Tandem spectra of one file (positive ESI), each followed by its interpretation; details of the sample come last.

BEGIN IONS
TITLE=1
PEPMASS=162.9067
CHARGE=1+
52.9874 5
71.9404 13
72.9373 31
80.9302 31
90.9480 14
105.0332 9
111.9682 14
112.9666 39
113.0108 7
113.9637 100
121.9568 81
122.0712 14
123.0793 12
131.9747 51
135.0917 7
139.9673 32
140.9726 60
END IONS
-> Reads as inorganic or metal-containing ion. (p = 0.80). RT = 11.9 min

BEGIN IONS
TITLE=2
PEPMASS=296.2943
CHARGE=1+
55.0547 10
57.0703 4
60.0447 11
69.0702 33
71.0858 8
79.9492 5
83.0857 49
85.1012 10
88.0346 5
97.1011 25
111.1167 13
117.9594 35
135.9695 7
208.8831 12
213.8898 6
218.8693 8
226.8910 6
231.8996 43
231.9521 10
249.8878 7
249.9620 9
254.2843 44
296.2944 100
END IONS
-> Tentative composition C19H38NO+. The call may need more than this one scan. (p = 0.52). RT = 11.9 min.
Peaks: 55.0547 = C4H7+ | 57.0703 = C4H9+ | 60.0447 = C2H6NO+ | 69.0702 = C5H9+ | 71.0858 = C5H11+ | 83.0857 = C6H11+ | 85.1012 = C6H13+ | 97.1011 = C7H13+ | 111.1167 = C8H15+ | 254.2843 = C17H36N+ (loss of C2H2O) | 296.2944 = C19H38NO+ (precursor)

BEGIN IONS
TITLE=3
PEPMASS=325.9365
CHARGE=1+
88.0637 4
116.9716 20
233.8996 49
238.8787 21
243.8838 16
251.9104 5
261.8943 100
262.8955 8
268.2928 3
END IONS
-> Reads as inorganic or metal-containing ion. (p = 0.80). RT = 11.9 min

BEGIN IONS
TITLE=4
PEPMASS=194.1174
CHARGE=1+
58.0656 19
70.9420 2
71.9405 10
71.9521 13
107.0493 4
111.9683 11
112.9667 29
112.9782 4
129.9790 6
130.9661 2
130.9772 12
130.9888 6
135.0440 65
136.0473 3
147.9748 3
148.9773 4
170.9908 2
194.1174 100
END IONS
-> C11H16NO2+; most likely C11H16NO2 as [M]+. No structure assigned. (p = 0.74). RT = 11.9 min.
Peaks: 58.0656 = C3H8N+ | 107.0493 = C7H7O+ (loss of C4H9NO) | 135.0440 = C8H7O2+ (loss of C3H9N) | 194.1174 = C11H16NO2+ (precursor)
Structure candidates for C11H16NO2 [M]+, most likely first: 0.33 (4-carboxyphenyl)methyl-trimethylazanium, C[N+](C)(C)Cc1ccc(C(=O)O)cc1 | 0.67 other

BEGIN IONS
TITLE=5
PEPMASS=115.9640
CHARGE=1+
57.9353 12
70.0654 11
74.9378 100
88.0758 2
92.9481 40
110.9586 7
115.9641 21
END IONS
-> Reads as inorganic or metal-containing ion. (p = 0.80). RT = 11.9 min

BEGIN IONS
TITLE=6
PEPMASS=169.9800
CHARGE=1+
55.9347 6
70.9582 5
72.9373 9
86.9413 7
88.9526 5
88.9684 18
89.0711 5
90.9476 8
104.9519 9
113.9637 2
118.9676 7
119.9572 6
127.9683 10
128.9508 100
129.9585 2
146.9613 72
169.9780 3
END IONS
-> Reads as inorganic or metal-containing ion. (p = 0.80). RT = 11.9 min

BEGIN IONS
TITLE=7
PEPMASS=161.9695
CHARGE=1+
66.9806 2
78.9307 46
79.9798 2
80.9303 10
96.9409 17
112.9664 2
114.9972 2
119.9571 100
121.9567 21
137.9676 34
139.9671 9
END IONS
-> Reads as inorganic or metal-containing ion. (p = 0.80). RT = 11.9 min

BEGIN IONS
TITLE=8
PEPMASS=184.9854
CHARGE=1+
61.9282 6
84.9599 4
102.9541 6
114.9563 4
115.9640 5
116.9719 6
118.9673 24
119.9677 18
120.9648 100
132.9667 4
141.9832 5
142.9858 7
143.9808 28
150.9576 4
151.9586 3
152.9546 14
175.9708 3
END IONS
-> Reads as inorganic or metal-containing ion. (p = 0.80). RT = 11.9 min

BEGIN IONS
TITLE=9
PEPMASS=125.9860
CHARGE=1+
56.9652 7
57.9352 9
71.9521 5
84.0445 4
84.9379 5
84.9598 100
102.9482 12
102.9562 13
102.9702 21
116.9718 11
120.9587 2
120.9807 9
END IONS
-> Reads as inorganic or metal-containing ion. (p = 0.80). RT = 11.9 min

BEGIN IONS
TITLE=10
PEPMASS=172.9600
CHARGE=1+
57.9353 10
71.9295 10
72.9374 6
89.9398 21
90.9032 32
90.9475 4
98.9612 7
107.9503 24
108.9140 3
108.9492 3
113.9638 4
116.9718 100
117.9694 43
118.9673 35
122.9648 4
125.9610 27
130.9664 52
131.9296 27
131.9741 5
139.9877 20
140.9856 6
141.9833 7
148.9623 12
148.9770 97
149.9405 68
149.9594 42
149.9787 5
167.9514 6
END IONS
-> Reads as inorganic or metal-containing ion. (p = 0.80). RT = 11.9 min

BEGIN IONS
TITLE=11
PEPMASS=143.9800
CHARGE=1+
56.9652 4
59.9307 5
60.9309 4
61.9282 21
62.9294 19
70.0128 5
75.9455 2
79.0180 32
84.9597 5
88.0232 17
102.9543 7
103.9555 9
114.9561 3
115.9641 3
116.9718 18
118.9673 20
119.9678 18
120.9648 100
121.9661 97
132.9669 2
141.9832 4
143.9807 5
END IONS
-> Reads as inorganic or metal-containing ion. (p = 0.80). RT = 11.9 min

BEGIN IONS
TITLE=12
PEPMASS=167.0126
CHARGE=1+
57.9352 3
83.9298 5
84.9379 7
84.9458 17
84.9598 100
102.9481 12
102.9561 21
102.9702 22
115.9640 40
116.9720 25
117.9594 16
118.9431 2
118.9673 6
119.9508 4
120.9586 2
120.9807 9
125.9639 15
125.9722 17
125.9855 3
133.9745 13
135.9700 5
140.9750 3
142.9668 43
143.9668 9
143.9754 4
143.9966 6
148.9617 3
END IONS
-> Reads as inorganic or metal-containing ion. (p = 0.80). RT = 11.9 min

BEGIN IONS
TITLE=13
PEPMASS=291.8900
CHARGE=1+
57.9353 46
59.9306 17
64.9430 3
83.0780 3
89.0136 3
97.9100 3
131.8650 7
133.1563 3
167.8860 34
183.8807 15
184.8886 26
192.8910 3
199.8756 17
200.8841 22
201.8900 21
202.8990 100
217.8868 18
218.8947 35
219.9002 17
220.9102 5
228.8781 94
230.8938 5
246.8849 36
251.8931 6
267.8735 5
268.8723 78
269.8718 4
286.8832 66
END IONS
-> Reads as inorganic or metal-containing ion. (p = 0.80). RT = 12.0 min

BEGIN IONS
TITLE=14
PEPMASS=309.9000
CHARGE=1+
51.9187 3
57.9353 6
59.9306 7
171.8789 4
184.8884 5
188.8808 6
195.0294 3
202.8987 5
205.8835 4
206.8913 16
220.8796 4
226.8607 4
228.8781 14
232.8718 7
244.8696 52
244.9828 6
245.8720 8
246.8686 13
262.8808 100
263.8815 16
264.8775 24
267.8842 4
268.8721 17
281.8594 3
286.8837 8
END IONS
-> Reads as inorganic or metal-containing ion. (p = 0.80). RT = 12.0 min

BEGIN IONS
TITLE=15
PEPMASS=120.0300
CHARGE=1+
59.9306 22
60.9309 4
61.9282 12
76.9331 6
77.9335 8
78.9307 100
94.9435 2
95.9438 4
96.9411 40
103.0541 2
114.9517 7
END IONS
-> Reads as inorganic or metal-containing ion. (p = 0.80). RT = 12.0 min

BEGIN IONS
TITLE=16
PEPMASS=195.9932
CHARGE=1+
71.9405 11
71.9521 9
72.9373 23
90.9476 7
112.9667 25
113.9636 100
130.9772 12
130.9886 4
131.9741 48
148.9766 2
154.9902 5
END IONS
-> Reads as inorganic or metal-containing ion. (p = 0.80). RT = 12.0 min

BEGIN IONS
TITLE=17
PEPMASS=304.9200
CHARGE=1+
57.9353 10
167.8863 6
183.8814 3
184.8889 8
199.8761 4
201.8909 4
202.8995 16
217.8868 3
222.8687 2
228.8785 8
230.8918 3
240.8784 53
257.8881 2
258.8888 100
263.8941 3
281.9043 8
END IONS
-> Reads as inorganic or metal-containing ion. (p = 0.80). RT = 12.0 min

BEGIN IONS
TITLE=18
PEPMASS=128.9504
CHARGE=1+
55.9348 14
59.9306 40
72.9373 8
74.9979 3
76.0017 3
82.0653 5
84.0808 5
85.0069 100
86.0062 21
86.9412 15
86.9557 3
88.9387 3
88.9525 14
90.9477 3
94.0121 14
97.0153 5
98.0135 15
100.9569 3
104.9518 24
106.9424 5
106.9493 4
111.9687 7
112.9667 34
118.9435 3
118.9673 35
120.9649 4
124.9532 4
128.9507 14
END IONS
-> Reads as inorganic or metal-containing ion. (p = 0.80). RT = 12.0 min

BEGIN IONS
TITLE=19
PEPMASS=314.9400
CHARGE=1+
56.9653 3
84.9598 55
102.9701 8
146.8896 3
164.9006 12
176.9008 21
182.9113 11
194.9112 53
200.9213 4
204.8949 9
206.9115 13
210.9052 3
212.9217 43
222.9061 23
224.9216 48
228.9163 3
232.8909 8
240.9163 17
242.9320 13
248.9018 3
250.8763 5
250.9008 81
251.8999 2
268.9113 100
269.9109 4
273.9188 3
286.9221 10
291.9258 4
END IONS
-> Reads as inorganic or metal-containing ion. (p = 0.80). RT = 12.0 min

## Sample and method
Species: Homo sapiens
Acquired on: Q Exactive
Preparation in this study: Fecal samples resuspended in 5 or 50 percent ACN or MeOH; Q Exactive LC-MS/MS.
Sample metadata: material: feces; extract: 50% acetonitrile
Dataset: Fecal characterization test dataset
